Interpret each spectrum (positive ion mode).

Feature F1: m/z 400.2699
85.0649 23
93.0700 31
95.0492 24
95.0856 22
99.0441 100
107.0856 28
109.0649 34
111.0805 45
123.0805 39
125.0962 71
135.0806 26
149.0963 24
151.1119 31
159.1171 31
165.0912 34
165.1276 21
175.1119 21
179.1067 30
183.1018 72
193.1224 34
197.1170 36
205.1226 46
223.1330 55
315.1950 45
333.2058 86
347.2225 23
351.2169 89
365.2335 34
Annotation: Assigned ions: 351.2169 C20H31O5+, 333.2058 C20H29O4+, 99.0441 C5H7O2+. Ion C21H38NO6+, likely [M+NH4]+ of C21H34O6; structure open. (p = 0.89). It comes off at 9.0 min.

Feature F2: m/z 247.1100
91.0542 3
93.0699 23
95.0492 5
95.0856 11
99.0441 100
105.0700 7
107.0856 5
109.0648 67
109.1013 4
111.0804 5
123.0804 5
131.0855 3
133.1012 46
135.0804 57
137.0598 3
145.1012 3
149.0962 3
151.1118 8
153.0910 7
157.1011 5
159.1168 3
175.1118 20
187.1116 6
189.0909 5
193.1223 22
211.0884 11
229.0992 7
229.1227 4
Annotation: Ion formula probably C12H20ClO3+. Another ion of the same compound would help confirm this. (p = 0.79). It comes off at 8.2 min.

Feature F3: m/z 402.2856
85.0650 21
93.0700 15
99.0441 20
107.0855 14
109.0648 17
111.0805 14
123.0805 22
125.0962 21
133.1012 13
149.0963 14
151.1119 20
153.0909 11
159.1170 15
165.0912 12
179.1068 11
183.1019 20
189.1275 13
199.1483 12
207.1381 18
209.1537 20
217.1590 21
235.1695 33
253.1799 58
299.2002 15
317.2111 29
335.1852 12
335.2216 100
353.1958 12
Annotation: Ion C21H40NO6+, likely [M+NH4]+ of C21H36O6; structure open. (p = 0.89). It comes off at 8.1 min.

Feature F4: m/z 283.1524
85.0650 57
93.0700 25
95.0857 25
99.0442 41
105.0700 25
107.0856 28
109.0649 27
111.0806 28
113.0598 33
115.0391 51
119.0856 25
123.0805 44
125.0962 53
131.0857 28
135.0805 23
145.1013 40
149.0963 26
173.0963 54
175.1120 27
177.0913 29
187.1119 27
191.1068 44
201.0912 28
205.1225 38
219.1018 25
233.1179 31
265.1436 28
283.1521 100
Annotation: Ion formula probably C13H24NaO5+. Another ion of the same compound would help confirm this. (p = 0.87). It comes off at 8.1 min.

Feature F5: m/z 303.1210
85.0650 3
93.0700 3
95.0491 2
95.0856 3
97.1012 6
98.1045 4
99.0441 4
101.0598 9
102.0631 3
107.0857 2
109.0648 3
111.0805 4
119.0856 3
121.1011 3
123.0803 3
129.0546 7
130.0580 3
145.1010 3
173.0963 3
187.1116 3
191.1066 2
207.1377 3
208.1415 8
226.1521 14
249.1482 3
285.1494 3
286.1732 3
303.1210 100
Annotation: Ion formula probably C15H20NaO5+. (p = 0.66). It comes off at 8.5 min.

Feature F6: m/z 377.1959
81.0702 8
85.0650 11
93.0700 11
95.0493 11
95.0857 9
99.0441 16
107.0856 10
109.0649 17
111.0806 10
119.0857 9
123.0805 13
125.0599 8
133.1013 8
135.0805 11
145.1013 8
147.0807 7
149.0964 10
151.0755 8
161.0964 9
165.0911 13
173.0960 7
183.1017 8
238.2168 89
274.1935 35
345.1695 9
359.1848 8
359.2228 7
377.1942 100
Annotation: The ion is C21H29O6+. (p = 1.00). It comes off at 8.4 min.

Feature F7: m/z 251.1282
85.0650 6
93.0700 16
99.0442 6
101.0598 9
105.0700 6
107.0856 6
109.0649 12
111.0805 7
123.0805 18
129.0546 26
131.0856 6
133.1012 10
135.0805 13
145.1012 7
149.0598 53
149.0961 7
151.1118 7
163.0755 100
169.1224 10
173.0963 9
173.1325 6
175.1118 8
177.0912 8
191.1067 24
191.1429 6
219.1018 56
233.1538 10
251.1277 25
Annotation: Main product ions: 219.1018 C13H15O3+, 163.0755 C10H11O2+. Ion C14H19O4+, likely [M+H]+ of C14H18O4; structure open. (p = 0.83). It comes off at 8.8 min.

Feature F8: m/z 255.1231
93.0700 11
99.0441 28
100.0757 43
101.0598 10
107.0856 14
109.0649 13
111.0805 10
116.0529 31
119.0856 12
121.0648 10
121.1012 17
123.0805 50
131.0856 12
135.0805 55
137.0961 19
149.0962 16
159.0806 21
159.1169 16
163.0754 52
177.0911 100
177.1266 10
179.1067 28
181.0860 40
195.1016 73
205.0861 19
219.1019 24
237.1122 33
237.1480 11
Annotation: Mass differences fit H2O to 237.1122, 2 H2O to 219.1019, C2H4O2 to 195.1016, C6H10O4 to 109.0649. Small ions: 137.0961 C9H13O+, 100.0757 C5H10NO+, 99.0441 C5H7O2+. It comes off at 7.3 min.

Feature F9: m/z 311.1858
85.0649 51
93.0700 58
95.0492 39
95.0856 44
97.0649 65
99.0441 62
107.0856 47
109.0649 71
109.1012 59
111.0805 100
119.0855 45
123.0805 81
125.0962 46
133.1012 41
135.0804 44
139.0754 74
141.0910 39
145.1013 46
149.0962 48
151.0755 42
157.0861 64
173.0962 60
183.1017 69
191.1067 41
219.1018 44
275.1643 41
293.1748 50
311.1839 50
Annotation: The ion is C17H27O5+. A better scan would help confirm this. (p = 0.97). It comes off at 8.0 min.

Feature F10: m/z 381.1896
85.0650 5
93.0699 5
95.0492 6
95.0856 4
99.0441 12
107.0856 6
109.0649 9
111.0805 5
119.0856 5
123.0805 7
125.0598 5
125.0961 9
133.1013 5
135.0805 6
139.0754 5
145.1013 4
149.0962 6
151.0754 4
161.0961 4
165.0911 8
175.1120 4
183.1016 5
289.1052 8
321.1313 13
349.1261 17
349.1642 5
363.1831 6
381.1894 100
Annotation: Main product ions: 125.0961 C8H13O+, 109.0649 C7H9O+, 99.0441 C5H7O2+, 95.0492 C6H7O+. Ion formula probably C20H29O7+. (p = 0.51). It comes off at 7.4 min.

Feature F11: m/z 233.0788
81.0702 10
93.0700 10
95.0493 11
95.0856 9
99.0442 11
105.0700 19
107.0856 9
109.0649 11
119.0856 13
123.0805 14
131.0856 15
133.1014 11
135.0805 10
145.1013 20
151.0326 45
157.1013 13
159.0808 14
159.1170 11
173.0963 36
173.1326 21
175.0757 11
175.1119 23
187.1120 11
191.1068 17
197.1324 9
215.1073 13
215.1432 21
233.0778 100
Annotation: Ion formula probably C11H14NaO4+. It comes off at 7.2 min.

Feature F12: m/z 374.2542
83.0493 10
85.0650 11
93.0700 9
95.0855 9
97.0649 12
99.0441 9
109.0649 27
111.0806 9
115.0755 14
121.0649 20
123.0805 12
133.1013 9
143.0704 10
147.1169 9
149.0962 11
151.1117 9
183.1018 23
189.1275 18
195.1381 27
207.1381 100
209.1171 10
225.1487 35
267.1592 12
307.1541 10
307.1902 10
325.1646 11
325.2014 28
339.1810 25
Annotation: Peaks explained: 325.2014 C18H29O5+, 225.1487 C13H21O3+, 195.1381 C12H19O2+, 189.1275 C13H17O+, 183.1018 C10H15O3+, 109.0649 C7H9O+. Ion C19H36NO6+, likely [M+NH4]+ of C19H32O6; structure open. (p = 0.89). It comes off at 8.8 min.

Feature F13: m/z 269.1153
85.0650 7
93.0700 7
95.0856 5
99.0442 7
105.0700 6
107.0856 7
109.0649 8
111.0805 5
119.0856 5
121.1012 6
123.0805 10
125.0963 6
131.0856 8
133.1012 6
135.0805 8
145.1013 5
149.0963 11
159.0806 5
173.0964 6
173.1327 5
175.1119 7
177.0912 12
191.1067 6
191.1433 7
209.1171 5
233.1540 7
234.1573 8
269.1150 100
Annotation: Small ions: 131.0856 C10H11+, 109.0649 C7H9O+, 99.0442 C5H7O2+. It comes off at 8.4 min.

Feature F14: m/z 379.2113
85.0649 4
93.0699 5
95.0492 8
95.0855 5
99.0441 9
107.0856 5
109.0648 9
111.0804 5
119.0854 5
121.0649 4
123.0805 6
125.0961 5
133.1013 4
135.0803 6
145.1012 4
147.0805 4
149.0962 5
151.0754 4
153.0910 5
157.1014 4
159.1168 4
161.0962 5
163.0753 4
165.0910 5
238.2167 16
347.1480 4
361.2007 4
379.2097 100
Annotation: Fragment formulas: 153.0910 C9H13O2+, 111.0804 C7H11O+, 109.0648 C7H9O+, 107.0856 C8H11+, 99.0441 C5H7O2+, 95.0492 C6H7O+. Ion C21H31O6+, likely [M+H]+ of C21H30O6; structure open. (p = 0.79). It comes off at 8.1 min.

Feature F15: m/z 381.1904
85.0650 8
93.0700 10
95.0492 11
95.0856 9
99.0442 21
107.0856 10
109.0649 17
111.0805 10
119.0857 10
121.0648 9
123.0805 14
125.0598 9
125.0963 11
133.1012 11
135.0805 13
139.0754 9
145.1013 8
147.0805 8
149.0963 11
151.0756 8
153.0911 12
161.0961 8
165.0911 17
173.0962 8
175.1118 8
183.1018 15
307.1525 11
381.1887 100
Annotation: Fragment formulas: 109.0649 C7H9O+, 99.0442 C5H7O2+. Ion formula probably C20H29O7+. (p = 0.51). It comes off at 8.3 min.

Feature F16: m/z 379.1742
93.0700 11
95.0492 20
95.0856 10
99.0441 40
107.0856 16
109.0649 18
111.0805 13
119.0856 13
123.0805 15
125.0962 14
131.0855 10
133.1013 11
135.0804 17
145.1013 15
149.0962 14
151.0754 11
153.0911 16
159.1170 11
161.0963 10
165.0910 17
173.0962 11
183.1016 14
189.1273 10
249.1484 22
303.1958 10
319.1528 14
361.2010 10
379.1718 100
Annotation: Ion formula probably C18H28NaO7+. Another ion of the same compound would help confirm this. (p = 0.85). It comes off at 8.0 min.

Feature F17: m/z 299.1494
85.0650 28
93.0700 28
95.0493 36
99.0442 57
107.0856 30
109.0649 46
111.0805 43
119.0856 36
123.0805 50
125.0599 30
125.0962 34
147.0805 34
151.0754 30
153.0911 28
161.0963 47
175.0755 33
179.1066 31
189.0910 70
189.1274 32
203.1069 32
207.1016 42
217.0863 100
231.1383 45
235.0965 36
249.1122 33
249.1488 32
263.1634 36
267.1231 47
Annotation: Ion formula probably C15H23O6+. (p = 0.59). It comes off at 7.7 min.

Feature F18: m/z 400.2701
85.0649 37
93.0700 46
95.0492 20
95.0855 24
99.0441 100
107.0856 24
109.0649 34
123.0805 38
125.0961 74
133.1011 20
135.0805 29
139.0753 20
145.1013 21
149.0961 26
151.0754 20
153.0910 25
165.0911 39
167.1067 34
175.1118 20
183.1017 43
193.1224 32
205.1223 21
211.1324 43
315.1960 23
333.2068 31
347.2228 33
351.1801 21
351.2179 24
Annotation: Assigned ions: 183.1017 C10H15O3+, 125.0961 C8H13O+, 99.0441 C5H7O2+, 93.0700 C7H9+. Ion C21H38NO6+, likely [M+NH4]+ of C21H34O6; structure open. (p = 0.86). It comes off at 8.2 min.

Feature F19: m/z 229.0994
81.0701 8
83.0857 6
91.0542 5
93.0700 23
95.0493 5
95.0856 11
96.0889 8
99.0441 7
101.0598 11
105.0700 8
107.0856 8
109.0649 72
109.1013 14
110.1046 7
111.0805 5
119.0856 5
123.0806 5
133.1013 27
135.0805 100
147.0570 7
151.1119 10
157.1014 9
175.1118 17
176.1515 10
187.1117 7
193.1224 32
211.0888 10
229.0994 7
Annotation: Ion formula probably C12H18ClO2+. (p = 0.81). It comes off at 8.2 min.

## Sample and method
Source given for the study: environmental samples
Mass spectrometer: Q Exactive
Preparation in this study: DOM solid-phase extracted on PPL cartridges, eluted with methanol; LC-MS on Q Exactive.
Study design: Non-targeted metabolomics of dissolved organic matter extracted from seawater of a Patagonian fjord. Samples were taken at several stations and depths.
Extract: PPL solid-phase extraction, methanol
Material: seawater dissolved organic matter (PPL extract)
Setting: water depth 150 m
Dataset: DOM - Patagonia Fjord
